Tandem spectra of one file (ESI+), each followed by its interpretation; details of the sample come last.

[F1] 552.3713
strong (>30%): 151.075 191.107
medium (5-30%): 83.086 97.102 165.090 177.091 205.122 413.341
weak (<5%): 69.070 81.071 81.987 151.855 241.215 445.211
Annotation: Tentative composition C25H55NNaO10+. Another ion of the same compound would help confirm this. Elutes at 6.4 min.
Peaks: m/z 69.070 C5H9+ | m/z 81.071 C6H9+ | m/z 83.086 C6H11+ | m/z 97.102 C7H13+ | m/z 151.075 C9H11O2+ | m/z 177.091 C11H13O2+ | m/z 191.107 C12H15O2+ | m/z 205.122 C13H17O2+

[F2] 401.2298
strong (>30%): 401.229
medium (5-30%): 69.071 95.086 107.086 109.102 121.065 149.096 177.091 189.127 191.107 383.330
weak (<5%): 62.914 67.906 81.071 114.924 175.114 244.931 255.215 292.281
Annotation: Tentative composition C22H34NaO5+. Elutes at 6.4 min.
Peaks: m/z 69.071 C5H9+ | m/z 81.071 C6H9+ | m/z 95.086 C7H11+ | m/z 107.086 C8H11+ | m/z 109.102 C8H13+ | m/z 121.065 C8H9O+ | m/z 149.096 C10H13O+ | m/z 177.091 C11H13O2+ | m/z 189.127 C13H17O+ | m/z 191.107 C12H15O2+ | m/z 401.229 C22H34NaO5+ precursor

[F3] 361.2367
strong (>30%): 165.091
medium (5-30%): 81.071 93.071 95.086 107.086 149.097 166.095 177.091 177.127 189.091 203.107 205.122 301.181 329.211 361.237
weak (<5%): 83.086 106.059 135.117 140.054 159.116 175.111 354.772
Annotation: C22H33O4+; most likely C22H32O4 as [M+H]+. No structure assigned. Likely class: Benzopyrans. Elutes at 6.4 min.
Peaks: m/z 81.071 C6H9+ | m/z 83.086 C6H11+ | m/z 93.071 C7H9+ | m/z 95.086 C7H11+ | m/z 107.086 C8H11+ | m/z 135.117 C10H15+ | m/z 149.097 C10H13O+ | m/z 165.091 C10H13O2+ | m/z 175.111 C12H15O+ | m/z 177.091 C11H13O2+ | m/z 177.127 C12H17O+ | m/z 189.091 C12H13O2+ | m/z 203.107 C13H15O2+ | m/z 205.122 C13H17O2+ | m/z 301.181 C19H25O3+ | m/z 329.211 C21H29O3+ | m/z 361.237 C22H33O4+ precursor
Chance of each structure for C22H32O4 [M+H]+: COC(=O)CCC(C)=CCCC1(C)CCc2c(C)c(O)c(C)c(C)c2O1 (in silico) (0.19) | none of these (0.81)

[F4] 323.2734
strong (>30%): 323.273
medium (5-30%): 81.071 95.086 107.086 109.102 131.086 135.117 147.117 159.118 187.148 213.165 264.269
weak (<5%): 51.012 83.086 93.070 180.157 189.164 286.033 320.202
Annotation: The ion is C24H35+. This scan alone may not settle the call. Elutes at 6.8 min.
Peaks: m/z 81.071 C6H9+ | m/z 83.086 C6H11+ | m/z 93.070 C7H9+ | m/z 95.086 C7H11+ | m/z 107.086 C8H11+ | m/z 109.102 C8H13+ | m/z 131.086 C10H11+ | m/z 135.117 C10H15+ | m/z 147.117 C11H15+ | m/z 159.118 C12H15+ | m/z 187.148 C14H19+ | m/z 189.164 C14H21+ | m/z 213.165 C16H21+ | m/z 323.273 C24H35+ precursor

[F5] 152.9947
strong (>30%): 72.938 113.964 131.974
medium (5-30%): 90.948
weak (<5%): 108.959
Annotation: Likely inorganic or metal-containing ion. Elutes at 12.0 min.

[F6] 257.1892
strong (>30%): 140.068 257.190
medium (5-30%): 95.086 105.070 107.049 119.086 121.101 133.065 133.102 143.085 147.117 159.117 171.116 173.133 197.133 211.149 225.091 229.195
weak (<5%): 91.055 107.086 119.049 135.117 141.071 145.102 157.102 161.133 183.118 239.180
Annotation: The ion is C18H25O+. This scan alone may not settle the call. Elutes at 5.4 min.

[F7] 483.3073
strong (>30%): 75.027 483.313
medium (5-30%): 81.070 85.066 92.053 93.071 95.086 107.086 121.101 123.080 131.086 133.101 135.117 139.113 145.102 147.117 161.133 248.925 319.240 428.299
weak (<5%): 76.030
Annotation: Small ions: 161.133 C12H17+, 147.117 C11H15+, 145.102 C11H13+, 133.101 C10H13+, 131.086 C10H11+, 123.080 C8H11O+, 121.101 C9H13+, 107.086 C8H11+, 95.086 C7H11+, 93.071 C7H9+, 81.070 C6H9+. Elutes at 4.7 min.

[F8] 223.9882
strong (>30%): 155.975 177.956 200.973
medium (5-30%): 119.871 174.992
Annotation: Likely inorganic or metal-containing ion. Elutes at 8.8 min.

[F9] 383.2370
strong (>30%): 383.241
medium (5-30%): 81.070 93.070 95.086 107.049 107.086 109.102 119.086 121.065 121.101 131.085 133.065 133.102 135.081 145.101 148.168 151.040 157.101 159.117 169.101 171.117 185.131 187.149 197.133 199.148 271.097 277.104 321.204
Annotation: Formula candidates: C28H31O+ (67% of fragment height). Small ions: 171.117 C13H15+, 169.101 C13H13+, 157.101 C12H13+, 145.101 C11H13+, 133.102 C10H13+, 131.085 C10H11+, 121.101 C9H13+, 121.065 C8H9O+, 119.086 C9H11+, 109.102 C8H13+, 107.086 C8H11+, 107.049 C7H7O+, 95.086 C7H11+, 93.070 C7H9+, 81.070 C6H9+. Elutes at 4.4 min.

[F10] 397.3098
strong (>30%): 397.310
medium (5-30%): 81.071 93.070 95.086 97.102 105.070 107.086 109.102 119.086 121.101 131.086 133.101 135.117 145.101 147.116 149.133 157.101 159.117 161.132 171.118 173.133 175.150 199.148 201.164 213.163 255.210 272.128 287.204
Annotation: The ion is C27H41O2+. Likely class: Steroids and steroid derivatives. Elutes at 5.8 min.
Peaks: m/z 81.071 C6H9+ | m/z 93.070 C7H9+ | m/z 95.086 C7H11+ | m/z 97.102 C7H13+ | m/z 105.070 C8H9+ | m/z 107.086 C8H11+ | m/z 109.102 C8H13+ | m/z 119.086 C9H11+ | m/z 121.101 C9H13+ | m/z 131.086 C10H11+ | m/z 133.101 C10H13+ | m/z 135.117 C10H15+ | m/z 145.101 C11H13+ | m/z 147.116 C11H15+ | m/z 149.133 C11H17+ | m/z 157.101 C12H13+ | m/z 159.117 C12H15+ | m/z 161.132 C12H17+ | m/z 171.118 C13H15+ | m/z 173.133 C13H17+ | m/z 199.148 C15H19+ | m/z 201.164 C15H21+ | m/z 397.310 C27H41O2+ precursor

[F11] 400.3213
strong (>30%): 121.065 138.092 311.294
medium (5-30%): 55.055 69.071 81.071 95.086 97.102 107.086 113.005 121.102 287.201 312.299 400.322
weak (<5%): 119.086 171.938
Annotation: Tentatively the lipid FA 18:2 amide of tyramine (C26H41NO2, [M+H]+). Elutes at 7.6 min.
Peaks: m/z 55.055 C4H7+ | m/z 69.071 C5H9+ | m/z 81.071 C6H9+ | m/z 95.086 C7H11+ | m/z 97.102 C7H13+ | m/z 107.086 C8H11+ | m/z 119.086 C9H11+ | m/z 121.065 C8H9O+ | m/z 121.102 C9H13+ | m/z 138.092 C8H12NO+ | m/z 287.201 C19H27O2+ | m/z 400.322 C26H42NO2+ precursor

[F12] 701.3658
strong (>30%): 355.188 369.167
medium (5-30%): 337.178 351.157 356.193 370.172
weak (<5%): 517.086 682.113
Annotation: Tentative composition C40H54NaO9+. Elutes at 4.6 min.
Peaks: m/z 337.178 C20H26NaO3+ | m/z 351.157 C20H24NaO4+ | m/z 355.188 C20H28NaO4+ | m/z 369.167 C20H26NaO5+

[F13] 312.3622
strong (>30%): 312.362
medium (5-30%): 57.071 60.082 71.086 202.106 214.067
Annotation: The ion is C21H46N+. Likely class: Organonitrogen compounds. Elutes at 8.0 min.
Peaks: m/z 57.071 C4H9+ | m/z 60.082 C3H10N+ | m/z 71.086 C5H11+ | m/z 312.362 C21H46N+ precursor
Chance of each structure for C21H46N [M]+: trimethyl(octadecyl)azanium, CCCCCCCCCCCCCCCCCC[N+](C)(C)C (0.30) | none of these (0.70)

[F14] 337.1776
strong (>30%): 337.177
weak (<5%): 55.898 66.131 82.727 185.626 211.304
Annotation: Tentative composition C20H26NaO3+. This scan alone may not settle the call. Elutes at 6.0 min.

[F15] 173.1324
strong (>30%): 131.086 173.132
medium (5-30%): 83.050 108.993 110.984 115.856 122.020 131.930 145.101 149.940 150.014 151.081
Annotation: The ion is C13H17+. This scan alone may not settle the call. Elutes at 6.4 min.

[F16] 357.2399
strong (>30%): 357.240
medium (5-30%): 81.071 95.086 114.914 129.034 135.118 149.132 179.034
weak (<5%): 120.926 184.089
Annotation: C21H34NaO3+; most likely C21H34O3 as [M+Na]+. No structure assigned. Elutes at 7.7 min.
Peaks: m/z 81.071 C6H9+ | m/z 95.086 C7H11+ | m/z 129.034 C9H5O+ | m/z 135.118 C10H15+ | m/z 149.132 C11H17+ | m/z 357.240 C21H34NaO3+ precursor
Chance of each structure for C21H34O3 [M+Na]+: CC(=O)C1(O)CCC2C3CCC4CC(O)CCC4(C)C3CCC21C (0.41) | none of these (0.59)

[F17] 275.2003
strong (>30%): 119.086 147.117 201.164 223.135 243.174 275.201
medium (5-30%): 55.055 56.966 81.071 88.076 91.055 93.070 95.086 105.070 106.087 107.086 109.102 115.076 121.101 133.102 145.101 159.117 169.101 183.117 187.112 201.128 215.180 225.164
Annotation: Precursor loses CH4O to 243.174, C2H4O2 to 215.180. Small ions: 159.117 C12H15+, 147.117 C11H15+, 133.102 C10H13+, 121.101 C9H13+, 119.086 C9H11+, 115.076 C6H11O2+, 109.102 C8H13+, 107.086 C8H11+, 105.070 C8H9+, 95.086 C7H11+, 93.070 C7H9+, 91.055 C7H7+, 81.071 C6H9+. Possible markers: 91.055 (benzyl or tropylium). Elutes at 6.0 min.

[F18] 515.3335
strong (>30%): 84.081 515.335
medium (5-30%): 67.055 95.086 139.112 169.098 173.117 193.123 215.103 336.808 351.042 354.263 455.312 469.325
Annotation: Small ions: 169.098 C8H13N2O2+, 139.112 C9H15O+, 95.086 C7H11+, 84.081 C5H10N+. Possible markers: 84.081 (lysine or pipecolate immonium). Elutes at 4.7 min.

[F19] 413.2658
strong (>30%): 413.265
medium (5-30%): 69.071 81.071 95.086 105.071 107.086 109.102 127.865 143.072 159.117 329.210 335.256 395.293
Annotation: The ion is C24H38NaO4+. Likely class: Steroids and steroid derivatives. Elutes at 5.9 min.
Peaks: m/z 69.071 C5H9+ | m/z 81.071 C6H9+ | m/z 95.086 C7H11+ | m/z 105.071 C8H9+ | m/z 107.086 C8H11+ | m/z 109.102 C8H13+ | m/z 159.117 C12H15+ | m/z 329.210 C19H30NaO3+ | m/z 413.265 C24H38NaO4+ precursor

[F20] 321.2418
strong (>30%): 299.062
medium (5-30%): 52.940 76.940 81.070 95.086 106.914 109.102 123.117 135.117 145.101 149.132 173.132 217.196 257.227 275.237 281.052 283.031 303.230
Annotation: C20H33O3+; most likely C20H32O3 as [M+H]+. No structure assigned. Elutes at 5.8 min.

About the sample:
Species: Rattus norvegicus
Acquired on: Q Exactive
Preparation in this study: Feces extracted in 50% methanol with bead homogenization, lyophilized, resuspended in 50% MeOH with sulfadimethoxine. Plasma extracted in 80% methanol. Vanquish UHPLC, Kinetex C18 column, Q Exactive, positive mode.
Extract: methanol-water methanol-water (1:1)
Treatment: prebiotic diet (GOS and polydextrose)
Strain: Sprague Dawley
Latitude and longitude as deposited: 42.06 N, 87.67 W
Method: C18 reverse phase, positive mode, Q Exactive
Time: time point 2
Material: feces
Dataset: ONR Primary - Stool and Plasma
Repository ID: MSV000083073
